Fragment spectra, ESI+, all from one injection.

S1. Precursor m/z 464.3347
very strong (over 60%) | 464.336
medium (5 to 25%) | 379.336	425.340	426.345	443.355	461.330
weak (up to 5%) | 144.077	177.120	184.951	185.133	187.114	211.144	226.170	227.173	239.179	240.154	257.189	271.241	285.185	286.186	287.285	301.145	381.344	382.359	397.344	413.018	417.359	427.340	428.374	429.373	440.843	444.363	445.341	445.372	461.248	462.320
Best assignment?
Composition C25H47NNaO5+; not identified further. Another ion of the same compound would help confirm this. RT 5.2 min.

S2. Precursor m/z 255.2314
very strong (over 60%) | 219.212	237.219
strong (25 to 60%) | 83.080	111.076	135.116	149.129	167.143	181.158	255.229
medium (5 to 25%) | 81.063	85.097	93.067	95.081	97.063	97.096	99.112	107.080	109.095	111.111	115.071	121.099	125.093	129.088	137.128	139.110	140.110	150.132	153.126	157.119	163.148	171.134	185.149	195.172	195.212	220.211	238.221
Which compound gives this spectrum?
Composition C16H31O2+; not identified further. A better scan would help confirm this. Much of the strong signal is not assigned to this ion. RT 5.2 min.

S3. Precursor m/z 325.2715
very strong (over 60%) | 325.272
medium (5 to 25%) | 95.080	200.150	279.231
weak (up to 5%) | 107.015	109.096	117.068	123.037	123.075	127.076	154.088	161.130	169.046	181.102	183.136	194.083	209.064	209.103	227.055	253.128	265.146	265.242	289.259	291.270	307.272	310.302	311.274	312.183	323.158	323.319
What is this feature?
Tentative composition C20H37O3+. A better scan would help confirm this. RT 5.3 min.

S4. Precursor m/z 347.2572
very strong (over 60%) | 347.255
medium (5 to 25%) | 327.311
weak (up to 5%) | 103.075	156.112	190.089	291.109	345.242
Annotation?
Tentative composition C20H36NaO3+. Another ion of the same compound would help confirm this. RT 5.4 min.

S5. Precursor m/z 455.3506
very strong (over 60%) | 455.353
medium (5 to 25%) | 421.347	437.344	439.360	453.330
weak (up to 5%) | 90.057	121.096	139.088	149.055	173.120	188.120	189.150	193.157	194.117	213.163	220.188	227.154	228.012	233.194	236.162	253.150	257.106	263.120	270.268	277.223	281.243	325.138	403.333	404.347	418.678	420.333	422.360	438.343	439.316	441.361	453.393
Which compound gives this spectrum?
Tentative composition C30H47O3+. RT 5.3 min.

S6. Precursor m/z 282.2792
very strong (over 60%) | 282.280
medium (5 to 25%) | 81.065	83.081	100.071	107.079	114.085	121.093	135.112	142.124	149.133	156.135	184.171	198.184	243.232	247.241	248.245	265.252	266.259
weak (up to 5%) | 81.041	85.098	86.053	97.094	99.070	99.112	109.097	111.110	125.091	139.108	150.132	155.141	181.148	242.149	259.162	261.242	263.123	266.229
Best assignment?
Composition C18H36NO+; not identified further. RT 5.2 min.

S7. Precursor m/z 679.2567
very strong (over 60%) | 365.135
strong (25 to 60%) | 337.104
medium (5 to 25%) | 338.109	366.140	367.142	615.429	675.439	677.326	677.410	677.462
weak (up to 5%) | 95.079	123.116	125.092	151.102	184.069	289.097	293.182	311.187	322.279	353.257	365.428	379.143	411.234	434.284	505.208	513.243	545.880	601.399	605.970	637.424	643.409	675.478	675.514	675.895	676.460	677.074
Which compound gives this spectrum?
Tentative formulas, best first: C26H48O18P+ (score 0.12, explains 53%). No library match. RT 5.4 min.

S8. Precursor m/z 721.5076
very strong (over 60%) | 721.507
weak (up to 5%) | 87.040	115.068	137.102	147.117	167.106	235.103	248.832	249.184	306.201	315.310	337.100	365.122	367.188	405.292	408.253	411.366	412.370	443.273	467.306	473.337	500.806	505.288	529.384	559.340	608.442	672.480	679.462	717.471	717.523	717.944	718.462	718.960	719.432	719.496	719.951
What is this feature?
Composition C36H74NaO12+; not identified further. Another ion of the same compound would help confirm this. RT 5.2 min.

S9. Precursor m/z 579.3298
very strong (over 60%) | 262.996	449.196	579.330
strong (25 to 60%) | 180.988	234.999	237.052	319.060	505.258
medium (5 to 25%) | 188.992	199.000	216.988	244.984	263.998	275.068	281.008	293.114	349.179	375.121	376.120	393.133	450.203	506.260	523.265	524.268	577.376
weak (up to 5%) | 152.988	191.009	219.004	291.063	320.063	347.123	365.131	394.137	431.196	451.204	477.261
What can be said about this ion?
Tentative composition C28H52O10P+. RT 5.3 min.
Assigned peaks: 180.988 C4H6O6P+ | 188.992 C6H6O5P+ | 216.988 C7H6O6P+ | 234.999 C7H8O7P+ | 244.984 C8H6O7P+ | 349.179 C16H30O6P+ | 393.133 C16H26O9P+ | 449.196 C20H34O9P+ | 505.258 C24H42O9P+ loss of C4H10O | 523.265 C24H44O10P+ loss of C4H8 | 579.330 C28H52O10P+ (precursor)

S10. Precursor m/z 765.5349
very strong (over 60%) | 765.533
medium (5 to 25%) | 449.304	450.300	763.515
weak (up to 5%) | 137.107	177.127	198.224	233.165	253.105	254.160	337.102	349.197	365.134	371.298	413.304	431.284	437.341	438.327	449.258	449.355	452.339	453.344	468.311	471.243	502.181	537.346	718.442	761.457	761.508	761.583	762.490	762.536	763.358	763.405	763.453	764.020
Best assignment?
Tentative composition C42H79NaO8P+. Another ion of the same compound would help confirm this. RT 5.2 min.
Assigned peaks: 177.127 C12H17O+ | 431.284 C21H45NaO5P+ | 449.258 C20H43NaO7P+ | 471.243 C22H41NaO7P+ | 537.346 C25H55NaO8P+ | 765.533 C42H79NaO8P+ (precursor)

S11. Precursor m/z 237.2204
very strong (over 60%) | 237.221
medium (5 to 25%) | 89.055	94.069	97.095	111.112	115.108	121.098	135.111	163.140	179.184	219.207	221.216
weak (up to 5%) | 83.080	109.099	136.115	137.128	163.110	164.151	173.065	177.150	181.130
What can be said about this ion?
Composition C16H29O+; not identified further. A better scan would help confirm this. RT 5.2 min.

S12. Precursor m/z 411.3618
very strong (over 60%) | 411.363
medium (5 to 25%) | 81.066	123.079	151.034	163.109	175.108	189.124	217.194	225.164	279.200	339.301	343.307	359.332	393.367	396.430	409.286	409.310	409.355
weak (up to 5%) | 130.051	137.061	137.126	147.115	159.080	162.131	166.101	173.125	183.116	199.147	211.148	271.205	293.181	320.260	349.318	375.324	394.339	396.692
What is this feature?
Tentative composition C29H47O+. A better scan would help confirm this. RT 5.3 min.

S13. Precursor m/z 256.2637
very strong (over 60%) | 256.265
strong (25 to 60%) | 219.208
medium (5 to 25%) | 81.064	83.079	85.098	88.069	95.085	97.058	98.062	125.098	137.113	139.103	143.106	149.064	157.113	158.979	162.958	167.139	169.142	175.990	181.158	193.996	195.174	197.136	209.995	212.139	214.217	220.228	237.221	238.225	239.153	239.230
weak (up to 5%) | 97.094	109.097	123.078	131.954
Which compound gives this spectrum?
Tentative composition C16H34NO+. A better scan would help confirm this. RT 5.2 min.

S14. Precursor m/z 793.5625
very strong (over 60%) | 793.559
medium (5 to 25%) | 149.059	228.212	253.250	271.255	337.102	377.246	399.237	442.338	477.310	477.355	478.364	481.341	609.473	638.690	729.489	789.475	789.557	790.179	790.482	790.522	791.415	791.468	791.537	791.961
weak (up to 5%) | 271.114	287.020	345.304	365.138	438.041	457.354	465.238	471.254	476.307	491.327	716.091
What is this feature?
Tentative composition C40H82NaO13+. Another ion of the same compound would help confirm this. RT 5.3 min.

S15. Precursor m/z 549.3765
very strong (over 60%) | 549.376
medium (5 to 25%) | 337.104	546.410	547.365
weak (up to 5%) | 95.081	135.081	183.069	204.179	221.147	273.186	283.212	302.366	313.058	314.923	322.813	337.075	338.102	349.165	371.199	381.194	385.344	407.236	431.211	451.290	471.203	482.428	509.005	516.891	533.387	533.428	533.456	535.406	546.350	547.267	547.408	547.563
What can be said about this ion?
Tentative composition C32H53O7+. A better scan would help confirm this. RT 5.2 min.

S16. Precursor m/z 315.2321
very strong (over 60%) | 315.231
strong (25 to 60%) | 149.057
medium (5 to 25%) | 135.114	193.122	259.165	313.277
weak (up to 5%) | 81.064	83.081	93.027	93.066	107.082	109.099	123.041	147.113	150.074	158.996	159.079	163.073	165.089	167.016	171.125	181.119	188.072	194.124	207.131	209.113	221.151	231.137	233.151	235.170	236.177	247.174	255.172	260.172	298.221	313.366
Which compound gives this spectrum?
C21H31O2+; most likely C21H30O2 as [M+H]+. No structure assigned. RT 5.2 min.

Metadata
Organism: Homo sapiens
Mass spectrometer: maXis
Run details: material: skin; clinical group: healthy
Data set: DrugMetabolism
Repository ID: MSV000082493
